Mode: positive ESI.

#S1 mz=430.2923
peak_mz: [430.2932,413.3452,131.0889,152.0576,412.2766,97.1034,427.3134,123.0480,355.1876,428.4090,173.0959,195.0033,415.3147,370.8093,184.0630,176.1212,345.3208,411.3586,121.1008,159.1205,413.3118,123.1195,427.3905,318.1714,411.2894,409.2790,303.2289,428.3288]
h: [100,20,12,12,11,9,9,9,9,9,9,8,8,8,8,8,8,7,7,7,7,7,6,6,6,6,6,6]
Best ion formula, uncertain: C24H41NNaO4+. This ion alone may not settle the call. Eluted at 9.5 min.

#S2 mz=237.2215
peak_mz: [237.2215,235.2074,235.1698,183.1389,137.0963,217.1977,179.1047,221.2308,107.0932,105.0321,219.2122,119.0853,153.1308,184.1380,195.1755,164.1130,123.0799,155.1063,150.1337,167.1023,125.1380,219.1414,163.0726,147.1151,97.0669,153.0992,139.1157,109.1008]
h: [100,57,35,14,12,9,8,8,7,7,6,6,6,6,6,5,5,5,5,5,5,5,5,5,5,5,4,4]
Best ion formula, uncertain: C16H29O+. Eluted at 8.7 min.

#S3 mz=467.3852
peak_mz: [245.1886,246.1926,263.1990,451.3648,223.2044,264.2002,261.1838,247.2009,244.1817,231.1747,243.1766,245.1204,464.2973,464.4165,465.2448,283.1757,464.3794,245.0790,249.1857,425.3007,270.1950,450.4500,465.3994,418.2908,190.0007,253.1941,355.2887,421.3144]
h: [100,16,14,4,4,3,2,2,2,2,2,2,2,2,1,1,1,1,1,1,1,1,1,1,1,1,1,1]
Best ion formula, uncertain: C30H52NaO2+. Confidence 0.85. Eluted at 8.4 min.

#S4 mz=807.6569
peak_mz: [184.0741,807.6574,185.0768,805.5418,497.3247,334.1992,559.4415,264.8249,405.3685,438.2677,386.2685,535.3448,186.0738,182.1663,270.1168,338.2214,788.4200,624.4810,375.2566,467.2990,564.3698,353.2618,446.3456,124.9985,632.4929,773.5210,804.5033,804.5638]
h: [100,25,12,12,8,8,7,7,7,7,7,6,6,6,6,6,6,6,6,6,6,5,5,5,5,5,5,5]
assignment: [null,"precursor",null,null,"C24H50O8P+",null,null,null,null,null,null,null,null,null,null,null,null,null,null,null,null,null,null,"C4HN2O3+",null,null,null,null]
Best ion formula, uncertain: C44H92N2O8P+. Class: Glycerophospholipids. Confidence 0.75. Eluted at 9.1 min.

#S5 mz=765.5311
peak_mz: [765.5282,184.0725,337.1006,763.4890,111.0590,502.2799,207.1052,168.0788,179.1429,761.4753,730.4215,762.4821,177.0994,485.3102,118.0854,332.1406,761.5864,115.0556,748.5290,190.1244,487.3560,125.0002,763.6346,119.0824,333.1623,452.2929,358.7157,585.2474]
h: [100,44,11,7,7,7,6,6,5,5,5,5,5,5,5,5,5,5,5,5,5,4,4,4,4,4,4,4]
Small ions: 118.0854 C5H12NO2+, 115.0556 C9H7+. Formula: undetermined. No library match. Eluted at 8.9 min.

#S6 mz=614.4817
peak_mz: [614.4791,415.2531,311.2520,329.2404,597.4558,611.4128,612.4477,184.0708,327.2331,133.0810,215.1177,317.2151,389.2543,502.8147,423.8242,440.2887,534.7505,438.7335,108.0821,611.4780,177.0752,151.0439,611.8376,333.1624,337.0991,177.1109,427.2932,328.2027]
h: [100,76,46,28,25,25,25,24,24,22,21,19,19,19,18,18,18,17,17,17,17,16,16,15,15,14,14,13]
Precursor loses NH3 to 597.4558. Small ions: 108.0821 C7H10N+. Formula: undetermined. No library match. Eluted at 8.6 min.

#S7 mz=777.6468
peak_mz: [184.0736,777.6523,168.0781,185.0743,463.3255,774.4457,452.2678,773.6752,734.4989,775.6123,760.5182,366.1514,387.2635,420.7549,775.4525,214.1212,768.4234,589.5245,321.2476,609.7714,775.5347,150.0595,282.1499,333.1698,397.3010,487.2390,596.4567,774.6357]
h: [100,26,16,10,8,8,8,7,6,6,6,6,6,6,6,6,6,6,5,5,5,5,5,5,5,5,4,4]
assignment: [null,"precursor","C5H15NO3P+",null,null,null,null,null,null,null,null,null,null,null,null,"C7H21NO4P+",null,null,null,null,null,null,null,null,null,null,null,null]
Best ion formula, uncertain: C43H90N2O7P+. Confidence 0.75. Eluted at 8.9 min.

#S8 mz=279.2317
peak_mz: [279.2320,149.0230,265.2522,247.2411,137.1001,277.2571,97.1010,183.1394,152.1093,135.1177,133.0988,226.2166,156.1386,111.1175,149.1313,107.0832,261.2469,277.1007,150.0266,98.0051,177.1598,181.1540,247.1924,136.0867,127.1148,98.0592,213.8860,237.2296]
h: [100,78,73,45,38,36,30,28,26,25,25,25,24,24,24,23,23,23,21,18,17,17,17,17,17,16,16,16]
Best ion formula, uncertain: C18H31O2+. Some main peaks are unassigned, so the spectrum may be mixed. Eluted at 9.2 min.

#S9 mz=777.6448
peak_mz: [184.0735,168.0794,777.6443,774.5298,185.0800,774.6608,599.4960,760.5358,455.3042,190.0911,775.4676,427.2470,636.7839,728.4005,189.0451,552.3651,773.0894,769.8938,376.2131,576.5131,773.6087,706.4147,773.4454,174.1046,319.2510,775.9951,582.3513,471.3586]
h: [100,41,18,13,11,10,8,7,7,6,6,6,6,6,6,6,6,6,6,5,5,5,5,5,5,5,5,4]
assignment: [null,"C5H15NO3P+","precursor",null,"C9H13O4+",null,null,null,null,null,null,null,null,null,null,null,null,null,null,"C33H71NO4P+",null,null,null,null,null,null,null,"C22H52N2O6P+"]
A weak lead: PC O-35:1, C43H86NO7P, [M+NH4]+. Confidence 0.54. Eluted at 9.0 min.

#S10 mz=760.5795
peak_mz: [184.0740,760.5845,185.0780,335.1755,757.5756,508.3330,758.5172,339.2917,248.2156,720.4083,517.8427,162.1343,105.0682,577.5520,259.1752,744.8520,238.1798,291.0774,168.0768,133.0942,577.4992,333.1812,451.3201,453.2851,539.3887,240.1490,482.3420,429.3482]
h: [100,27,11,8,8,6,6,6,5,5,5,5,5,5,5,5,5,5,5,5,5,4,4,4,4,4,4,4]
assignment: [null,"precursor",null,"C19H28O3P+",null,null,null,"C21H39O3+",null,null,null,null,null,null,null,null,"C14H24NO2+","C15H16O4P+",null,null,null,"C16H30O5P+","C23H48O6P+",null,null,null,null,null]
Ion C42H83NO8P+, likely [M+H]+ of C42H82NO8P; structure open. Confidence 0.87. Eluted at 9.4 min.

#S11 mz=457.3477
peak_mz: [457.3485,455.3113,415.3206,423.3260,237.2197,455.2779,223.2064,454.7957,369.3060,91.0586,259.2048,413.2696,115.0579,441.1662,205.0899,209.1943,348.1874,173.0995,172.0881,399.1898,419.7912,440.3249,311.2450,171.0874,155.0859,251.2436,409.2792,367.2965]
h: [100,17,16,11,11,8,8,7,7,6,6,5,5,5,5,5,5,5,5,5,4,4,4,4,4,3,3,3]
Precursor loses NH3 to 440.3249. Small ions: 155.0859 C12H11+. Formula: undetermined. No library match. Eluted at 9.1 min.

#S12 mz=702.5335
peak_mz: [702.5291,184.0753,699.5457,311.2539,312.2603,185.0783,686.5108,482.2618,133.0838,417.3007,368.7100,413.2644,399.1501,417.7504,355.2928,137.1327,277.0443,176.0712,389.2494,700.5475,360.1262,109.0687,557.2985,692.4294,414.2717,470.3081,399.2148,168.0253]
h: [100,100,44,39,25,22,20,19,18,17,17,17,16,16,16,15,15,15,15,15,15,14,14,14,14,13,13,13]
Small ions: 137.1327 C10H17+. Formula: undetermined. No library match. Eluted at 8.6 min.

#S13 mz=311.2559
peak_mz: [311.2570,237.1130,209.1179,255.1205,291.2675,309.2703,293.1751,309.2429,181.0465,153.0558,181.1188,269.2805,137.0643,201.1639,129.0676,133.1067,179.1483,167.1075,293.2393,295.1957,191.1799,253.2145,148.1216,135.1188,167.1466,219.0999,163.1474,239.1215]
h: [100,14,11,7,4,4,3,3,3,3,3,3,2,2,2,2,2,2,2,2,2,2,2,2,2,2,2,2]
Best ion formula, uncertain: C19H35O3+. This spectrum alone may not be enough to confirm it. Eluted at 8.5 min.

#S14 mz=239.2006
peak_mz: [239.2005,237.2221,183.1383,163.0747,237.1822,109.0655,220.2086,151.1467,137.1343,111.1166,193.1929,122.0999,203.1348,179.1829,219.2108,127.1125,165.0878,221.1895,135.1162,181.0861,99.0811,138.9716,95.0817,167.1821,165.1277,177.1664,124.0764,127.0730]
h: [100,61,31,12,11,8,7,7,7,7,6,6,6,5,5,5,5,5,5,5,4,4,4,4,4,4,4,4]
Composition C15H27O2+; not identified further. Eluted at 8.6 min.

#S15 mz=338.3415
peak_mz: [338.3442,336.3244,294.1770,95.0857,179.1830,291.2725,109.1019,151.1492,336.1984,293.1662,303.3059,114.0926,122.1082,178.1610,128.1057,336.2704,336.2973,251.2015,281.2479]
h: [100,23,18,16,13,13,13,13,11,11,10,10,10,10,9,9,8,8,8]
Composition C22H44NO+; not identified further. Eluted at 9.1 min.

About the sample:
Organism or sample type: Tunicata
Mass spectrometer: Bruker Maxis qTOF
Preparation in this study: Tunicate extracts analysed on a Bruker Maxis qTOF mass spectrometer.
Setting: South Africa marine collection
Method: Bruker Maxis qTOF
Material: tunicate extract
Study: South African Tunicate Collection
